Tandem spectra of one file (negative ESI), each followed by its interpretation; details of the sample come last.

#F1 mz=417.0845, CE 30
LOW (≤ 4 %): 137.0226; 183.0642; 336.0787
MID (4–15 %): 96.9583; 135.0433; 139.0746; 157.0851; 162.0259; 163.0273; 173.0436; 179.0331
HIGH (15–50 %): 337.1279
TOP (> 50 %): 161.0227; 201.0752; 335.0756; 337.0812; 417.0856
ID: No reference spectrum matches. Ranked ion formulas (unconfirmed): C18H17N4O6S-, score 0.15. Precursor loses SO3 to 337.1279. Elutes at 83 s.

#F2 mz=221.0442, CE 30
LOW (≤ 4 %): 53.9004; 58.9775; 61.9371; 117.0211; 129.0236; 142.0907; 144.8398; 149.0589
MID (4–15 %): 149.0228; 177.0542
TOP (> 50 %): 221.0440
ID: The ion is C11H9O5-. This scan alone may not settle the call. Confidence 0.95. Elutes at 83 s.
Structure candidates for C11H10O5 [M-H]-, most likely first: 2-(8-hydroxy-4-oxo-2,3-dihydrochromen-6-yl)acetic acid, O=C(O)Cc1cc(O)c2c(c1)C(=O)CCO2, p=0.07; Ochratoxin beta, CC1Cc2ccc(C(=O)O)c(O)c2C(=O)O1, p=0.03; CC1CC(=O)c2cc(C(=O)O)cc(O)c2O1, p=0.03; none of these, p=0.87
Fragment ions: 221.0440 = C11H9O5- (precursor); 177.0542 = C10H9O3-; 149.0589 = C9H9O2-; 149.0228 = C8H5O3-

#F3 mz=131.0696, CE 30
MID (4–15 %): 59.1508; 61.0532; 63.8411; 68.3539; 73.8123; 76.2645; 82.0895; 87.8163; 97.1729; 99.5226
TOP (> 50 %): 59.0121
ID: Tentative composition C6H11O3-. Much of the strong signal is not assigned to this ion. Elutes at 88 s.

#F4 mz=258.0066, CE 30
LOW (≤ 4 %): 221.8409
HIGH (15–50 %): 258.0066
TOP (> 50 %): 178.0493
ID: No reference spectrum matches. No formula scored well. Precursor loses SO3 to 178.0493. Elutes at 89 s.

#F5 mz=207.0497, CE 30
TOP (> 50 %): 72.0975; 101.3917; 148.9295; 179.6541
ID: The ion is C7H11O7-. This scan alone may not settle the call. Much of the strong signal is not assigned to this ion. Elutes at 130 s.

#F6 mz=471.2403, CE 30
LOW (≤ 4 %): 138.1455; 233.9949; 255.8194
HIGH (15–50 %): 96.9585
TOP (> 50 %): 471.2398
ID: Tentative composition C24H39O7S-. This scan alone may not settle the call. Confidence 0.86. Elutes at 159 s.
Structure candidates for C24H40O7S [M-H]-, most likely first: Ursodeoxycholic acid 3-sulfate, CC(CCC(=O)O)C1CCC2C3C(O)CC4CC(OS(=O)(=O)O)CCC4(C)C3CCC12C, p=0.20; Chenodeoxycholic acid sulfate, CC(CCC(=O)O)C1CCC2C3C(OS(=O)(=O)O)CC4CC(O)CCC4(C)C3CCC12C, p=0.06; CC(CCC(=O)O)C1CCC2C3CCC4CC(O)(OS(=O)(=O)O)CCC4(C)C3CCC12C, p=0.05; 3-Ketopetromyzonol sulfate, CC(CCCOS(=O)(=O)O)C1CCC2C3C(O)CC4CC(=O)CCC4(C)C3CC(O)C12C, p=0.04; CC(CCC(=O)O)C1CCC2C3CCC4CC(OS(=O)(=O)O)CCC4(C)C3CC(O)C12C, p=0.04; none of these, p=0.61
Fragment ions: 471.2398 = C24H39O7S- (precursor); 96.9585 = HO4S-

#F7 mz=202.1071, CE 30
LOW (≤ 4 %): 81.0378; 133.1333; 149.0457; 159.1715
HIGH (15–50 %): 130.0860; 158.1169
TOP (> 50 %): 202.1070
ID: Ion C9H16NO4-, likely [M-H]- of C9H17NO4; structure open. Likely class: Carboxylic acids and derivatives. Confidence 0.73. Elutes at 167 s.
Structure candidates for C9H17NO4 [M-H]-, most likely first: N-Lactoyl-leucine (N-Lac-Leu), CC(C)CC(NC(=O)C(C)O)C(=O)O, p=0.10; none of these, p=0.90
Fragment ions: 202.1070 = C9H16NO4- (precursor); 158.1169 = C8H16NO2-; 130.0860 = C6H12NO2-

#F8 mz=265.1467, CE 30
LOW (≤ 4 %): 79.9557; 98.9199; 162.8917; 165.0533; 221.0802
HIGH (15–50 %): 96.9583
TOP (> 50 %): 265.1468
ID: Likely Dodecyl sulfate, CCCCCCCCCCCCOS(=O)(=O)O or a close isomer (C12H26O4S, [M-H]-). Likely class: Organic sulfuric acids and derivatives. Confidence 0.78. Elutes at 178 s.
Structure candidates for C12H26O4S [M-H]-, most likely first: Dodecyl sulfate, CCCCCCCCCCCCOS(=O)(=O)O, p=0.39; none of these, p=0.61
Fragment ions: 265.1468 = C12H25O4S- (precursor); 96.9583 = HO4S-

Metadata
Mass spectrometer: Thermo Q Exactive Plus Orbitrap
Sample: run type: pooled QC; method: HILIC, negative mode; material: Jejunum
Data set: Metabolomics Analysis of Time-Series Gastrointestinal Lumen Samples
